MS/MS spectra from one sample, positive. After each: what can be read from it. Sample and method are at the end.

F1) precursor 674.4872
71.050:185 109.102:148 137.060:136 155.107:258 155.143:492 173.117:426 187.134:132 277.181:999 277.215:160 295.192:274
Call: By mass alone: 173.117 C9H17O3+, 155.143 C10H19O+, 155.107 C9H15O2+. No confident formula. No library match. Retention time: 9.5 min.

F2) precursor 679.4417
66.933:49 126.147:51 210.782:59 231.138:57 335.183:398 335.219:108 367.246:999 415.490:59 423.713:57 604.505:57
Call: Formula candidates: C36H64NaO10+ (score 0.09, explains 55%). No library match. Retention time: 9.5 min.

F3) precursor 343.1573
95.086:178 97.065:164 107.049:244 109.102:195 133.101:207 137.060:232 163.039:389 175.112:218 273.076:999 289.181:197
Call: By mass alone: 137.060 C8H9O2+, 109.102 C8H13+, 107.049 C7H7O+. No confident formula. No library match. Retention time: 9.6 min.

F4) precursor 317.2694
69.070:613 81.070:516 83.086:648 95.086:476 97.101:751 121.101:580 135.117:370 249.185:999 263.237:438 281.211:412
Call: Neutral losses: 3 H2O to 263.237. Ion C18H37O4+, likely [M+H]+ of C18H36O4; structure open. Class: Fatty Acyls. (p = 0.95). Retention time: 9.8 min.

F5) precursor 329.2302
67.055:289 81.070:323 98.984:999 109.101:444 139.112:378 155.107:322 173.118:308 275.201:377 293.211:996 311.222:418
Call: By mass alone: 109.101 C8H13+, 81.070 C6H9+, 67.055 C5H7+. No confident formula. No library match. Retention time: 9.8 min.

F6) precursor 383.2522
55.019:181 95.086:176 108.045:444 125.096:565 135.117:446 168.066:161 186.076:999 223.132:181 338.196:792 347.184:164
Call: By mass alone: 125.096 C8H13O+, 108.045 C6H6NO+, 95.086 C7H11+. No confident formula. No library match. Retention time: 9.9 min.

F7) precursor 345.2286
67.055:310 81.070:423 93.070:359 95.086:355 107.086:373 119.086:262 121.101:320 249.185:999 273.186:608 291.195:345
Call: Ion C18H33O6+, likely [M+H]+ of C18H32O6; structure open. (p = 0.90). Retention time: 9.9 min.

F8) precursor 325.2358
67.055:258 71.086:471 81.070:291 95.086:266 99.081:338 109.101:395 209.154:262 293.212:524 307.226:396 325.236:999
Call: Neutral losses: H2O to 307.226. By mass alone: 109.101 C8H13+, 99.081 C6H11O+, 71.086 C5H11+. No confident formula. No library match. Retention time: 10.0 min.

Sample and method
Instrument: Q Exactive
This injection: material: Pickles; method: reverse phase C18, positive ESI, Q Exactive; extract: methanol-water 1:1
Title: Burger ingredients common human diet
Keywords: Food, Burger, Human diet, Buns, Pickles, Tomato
